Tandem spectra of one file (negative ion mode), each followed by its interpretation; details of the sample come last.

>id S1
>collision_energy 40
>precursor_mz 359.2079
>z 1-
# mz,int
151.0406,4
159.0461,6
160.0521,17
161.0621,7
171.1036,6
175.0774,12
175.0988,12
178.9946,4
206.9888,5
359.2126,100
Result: Unknown. The spectrum may be mixed. Eluted at 5.6 min.

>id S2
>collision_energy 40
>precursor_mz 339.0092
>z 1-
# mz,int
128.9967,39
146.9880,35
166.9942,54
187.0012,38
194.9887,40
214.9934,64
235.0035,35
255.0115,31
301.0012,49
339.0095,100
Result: No annotation. The spectrum may be mixed. Eluted at 5.6 min.

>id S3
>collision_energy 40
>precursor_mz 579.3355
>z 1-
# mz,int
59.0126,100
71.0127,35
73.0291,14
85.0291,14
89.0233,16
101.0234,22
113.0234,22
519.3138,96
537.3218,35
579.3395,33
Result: Mass differences fit C2H2O to 537.3218. Eluted at 5.6 min.

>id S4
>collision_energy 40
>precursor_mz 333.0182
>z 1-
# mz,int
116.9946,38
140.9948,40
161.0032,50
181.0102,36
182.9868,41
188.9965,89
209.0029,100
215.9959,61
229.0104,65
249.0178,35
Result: Likely cobalt adduct ion: CoC7H18N2O7S-. The spectrum may be mixed. Eluted at 5.6 min.

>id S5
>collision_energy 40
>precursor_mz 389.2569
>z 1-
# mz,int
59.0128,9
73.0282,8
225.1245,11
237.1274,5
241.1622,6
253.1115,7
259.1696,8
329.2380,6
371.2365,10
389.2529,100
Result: Unknown. The spectrum may be mixed. Eluted at 5.6 min.

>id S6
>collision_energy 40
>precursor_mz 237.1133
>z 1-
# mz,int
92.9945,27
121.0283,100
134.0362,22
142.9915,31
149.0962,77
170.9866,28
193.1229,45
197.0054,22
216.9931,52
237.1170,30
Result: Mass differences fit CO2 to 193.1229. Assigned ions: 193.1229 C12H17O2-, 149.0962 C10H13O-, 121.0283 C7H5O2-. Best ion formula, uncertain: C13H17O4-. The spectrum may be mixed. Eluted at 5.6 min.

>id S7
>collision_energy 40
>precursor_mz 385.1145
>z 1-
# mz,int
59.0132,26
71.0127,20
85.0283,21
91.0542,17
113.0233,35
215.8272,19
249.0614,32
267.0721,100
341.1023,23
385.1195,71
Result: Unassigned. The spectrum may be mixed. Eluted at 5.7 min.

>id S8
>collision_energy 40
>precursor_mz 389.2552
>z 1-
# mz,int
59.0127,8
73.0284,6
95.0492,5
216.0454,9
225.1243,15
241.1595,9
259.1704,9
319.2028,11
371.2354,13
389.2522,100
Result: No annotation. The spectrum may be mixed. Eluted at 5.7 min.

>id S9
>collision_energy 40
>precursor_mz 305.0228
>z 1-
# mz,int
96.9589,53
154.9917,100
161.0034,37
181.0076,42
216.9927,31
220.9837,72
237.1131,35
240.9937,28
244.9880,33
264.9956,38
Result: Not annotated. The spectrum may be mixed. Eluted at 5.7 min.

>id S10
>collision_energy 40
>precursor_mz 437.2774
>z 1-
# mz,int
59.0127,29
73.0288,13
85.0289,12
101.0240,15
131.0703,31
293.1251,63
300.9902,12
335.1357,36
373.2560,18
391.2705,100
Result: Unknown. The spectrum may be mixed. Eluted at 5.7 min.

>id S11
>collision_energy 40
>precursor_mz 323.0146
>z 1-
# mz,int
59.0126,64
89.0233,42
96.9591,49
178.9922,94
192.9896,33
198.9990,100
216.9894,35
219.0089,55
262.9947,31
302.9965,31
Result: No confident match or formula. The spectrum may be mixed. Eluted at 5.7 min.

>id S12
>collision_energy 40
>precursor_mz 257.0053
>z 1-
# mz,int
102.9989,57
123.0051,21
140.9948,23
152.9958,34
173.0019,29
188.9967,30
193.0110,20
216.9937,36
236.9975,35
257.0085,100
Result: Mass differences fit HF to 236.9975. Eluted at 5.7 min.

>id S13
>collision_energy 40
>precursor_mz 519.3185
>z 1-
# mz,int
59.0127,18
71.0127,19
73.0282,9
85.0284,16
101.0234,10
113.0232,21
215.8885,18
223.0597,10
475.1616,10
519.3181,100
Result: Unknown. Eluted at 5.7 min.

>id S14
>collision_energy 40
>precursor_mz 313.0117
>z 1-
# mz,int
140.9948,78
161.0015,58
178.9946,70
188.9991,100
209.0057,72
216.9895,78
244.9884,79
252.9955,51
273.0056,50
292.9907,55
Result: Reads as metal adduct ion. The spectrum may be mixed. Eluted at 5.7 min.

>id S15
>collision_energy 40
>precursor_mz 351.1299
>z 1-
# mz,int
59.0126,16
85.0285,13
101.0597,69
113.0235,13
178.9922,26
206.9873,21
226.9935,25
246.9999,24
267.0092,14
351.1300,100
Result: No annotation. The spectrum may be mixed. Eluted at 5.7 min.

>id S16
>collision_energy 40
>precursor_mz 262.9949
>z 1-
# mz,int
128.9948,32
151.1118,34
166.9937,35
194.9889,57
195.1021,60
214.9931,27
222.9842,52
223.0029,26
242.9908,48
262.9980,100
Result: Not annotated. The spectrum may be mixed. Eluted at 5.7 min.

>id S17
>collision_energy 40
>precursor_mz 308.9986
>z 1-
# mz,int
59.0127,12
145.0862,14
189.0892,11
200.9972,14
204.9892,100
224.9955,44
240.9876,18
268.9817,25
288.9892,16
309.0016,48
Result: Best ion formula, uncertain: C12H3F6O3-. This scan alone may not settle the call. The spectrum may be mixed. Eluted at 5.7 min.

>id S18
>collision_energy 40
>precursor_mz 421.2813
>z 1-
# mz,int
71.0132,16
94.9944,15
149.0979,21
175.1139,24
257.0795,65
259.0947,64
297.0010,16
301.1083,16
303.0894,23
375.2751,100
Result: Best ion formula, uncertain: C21H41O8-. This ion alone may not settle the call. Eluted at 5.7 min.

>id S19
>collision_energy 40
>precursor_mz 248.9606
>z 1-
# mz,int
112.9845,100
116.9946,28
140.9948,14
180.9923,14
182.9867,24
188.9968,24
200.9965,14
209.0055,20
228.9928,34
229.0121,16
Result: No annotation. The spectrum may be mixed. Eluted at 5.7 min.

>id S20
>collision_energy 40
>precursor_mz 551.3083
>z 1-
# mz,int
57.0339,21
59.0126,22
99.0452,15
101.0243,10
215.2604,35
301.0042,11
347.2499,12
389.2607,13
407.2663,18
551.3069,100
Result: No annotation. Eluted at 5.7 min.

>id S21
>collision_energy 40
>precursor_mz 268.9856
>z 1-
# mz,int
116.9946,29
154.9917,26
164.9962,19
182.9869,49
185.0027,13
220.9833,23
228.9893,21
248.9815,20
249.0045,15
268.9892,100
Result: No annotation. The spectrum may be mixed. Eluted at 5.7 min.

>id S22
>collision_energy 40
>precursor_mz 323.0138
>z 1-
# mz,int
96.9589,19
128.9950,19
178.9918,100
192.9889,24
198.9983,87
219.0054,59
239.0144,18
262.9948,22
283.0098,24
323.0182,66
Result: Unassigned. Eluted at 5.7 min.

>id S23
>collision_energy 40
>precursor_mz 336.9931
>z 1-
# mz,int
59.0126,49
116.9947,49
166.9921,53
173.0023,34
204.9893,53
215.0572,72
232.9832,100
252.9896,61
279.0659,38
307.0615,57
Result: Best ion formula, uncertain: C8H5F7NaO5-. This ion alone may not settle the call. The spectrum may be mixed. Eluted at 5.7 min.

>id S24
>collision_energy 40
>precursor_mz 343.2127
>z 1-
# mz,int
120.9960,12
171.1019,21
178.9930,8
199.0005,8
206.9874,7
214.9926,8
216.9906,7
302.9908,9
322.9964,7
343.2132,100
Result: Possibly a dimer of the ion at 171.1019. The spectrum may be mixed. Eluted at 5.7 min.

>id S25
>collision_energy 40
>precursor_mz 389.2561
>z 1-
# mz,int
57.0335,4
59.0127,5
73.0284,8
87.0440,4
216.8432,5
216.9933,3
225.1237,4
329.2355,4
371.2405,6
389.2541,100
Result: Not annotated. The spectrum may be mixed. Eluted at 5.7 min.

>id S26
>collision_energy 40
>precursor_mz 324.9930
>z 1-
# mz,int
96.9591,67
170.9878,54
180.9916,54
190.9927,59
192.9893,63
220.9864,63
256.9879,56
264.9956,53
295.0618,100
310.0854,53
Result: Reads as metal adduct ion. The spectrum may be mixed. Eluted at 5.7 min.

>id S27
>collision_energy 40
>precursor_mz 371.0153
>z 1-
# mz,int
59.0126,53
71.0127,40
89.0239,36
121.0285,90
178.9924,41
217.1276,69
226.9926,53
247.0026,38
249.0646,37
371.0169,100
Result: No annotation. The spectrum may be mixed. Eluted at 5.7 min.

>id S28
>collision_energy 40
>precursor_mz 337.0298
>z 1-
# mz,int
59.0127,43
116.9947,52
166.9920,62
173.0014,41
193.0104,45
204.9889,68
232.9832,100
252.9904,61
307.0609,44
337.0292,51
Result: Unknown. The spectrum may be mixed. Eluted at 5.7 min.

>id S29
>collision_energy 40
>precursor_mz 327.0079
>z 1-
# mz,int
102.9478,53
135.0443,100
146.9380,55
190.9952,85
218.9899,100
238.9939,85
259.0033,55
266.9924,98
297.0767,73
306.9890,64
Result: Reads as metal adduct ion. The spectrum may be mixed. Eluted at 5.7 min.

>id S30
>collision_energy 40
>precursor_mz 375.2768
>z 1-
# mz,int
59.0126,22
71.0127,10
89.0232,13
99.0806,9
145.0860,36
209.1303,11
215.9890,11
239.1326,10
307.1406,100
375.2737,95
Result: Best ion formula, uncertain: C20H39O6-. This scan alone may not settle the call. The spectrum may be mixed. Eluted at 5.7 min.

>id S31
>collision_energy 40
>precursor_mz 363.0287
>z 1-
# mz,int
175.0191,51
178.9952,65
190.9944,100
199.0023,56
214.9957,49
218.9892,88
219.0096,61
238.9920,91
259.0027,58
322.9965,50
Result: Not annotated. The spectrum may be mixed. Eluted at 5.8 min.

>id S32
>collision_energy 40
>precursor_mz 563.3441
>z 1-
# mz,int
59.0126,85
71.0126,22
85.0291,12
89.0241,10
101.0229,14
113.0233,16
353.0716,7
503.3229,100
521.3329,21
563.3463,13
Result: Unassigned. Eluted at 5.8 min.

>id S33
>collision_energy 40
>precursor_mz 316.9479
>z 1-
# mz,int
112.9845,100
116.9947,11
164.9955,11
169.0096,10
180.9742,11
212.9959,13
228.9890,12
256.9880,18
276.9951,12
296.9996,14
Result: Likely salt cluster ion: C5HO6F6Na2-. This scan alone may not settle the call. The spectrum may be mixed. Eluted at 5.8 min.

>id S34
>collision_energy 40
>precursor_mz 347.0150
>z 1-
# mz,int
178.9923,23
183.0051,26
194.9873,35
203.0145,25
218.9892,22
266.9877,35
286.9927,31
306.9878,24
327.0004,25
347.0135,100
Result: Reads as metal adduct ion. This scan alone may not settle the call. The spectrum may be mixed. Eluted at 5.8 min.

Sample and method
Species: Triticum aestivum
MS platform: Thermo Q Exactive HF-X Orbitrap
Method: negative polarity, C18
Strain: Zhoumai 22
Extract: 80% methanol
Material: grain
Run details: sample source: wheat grains; chromatography: Reversed phase; Thermo Hypersil GOLD C18 (100 x 2.1mm, 1.9um)
Data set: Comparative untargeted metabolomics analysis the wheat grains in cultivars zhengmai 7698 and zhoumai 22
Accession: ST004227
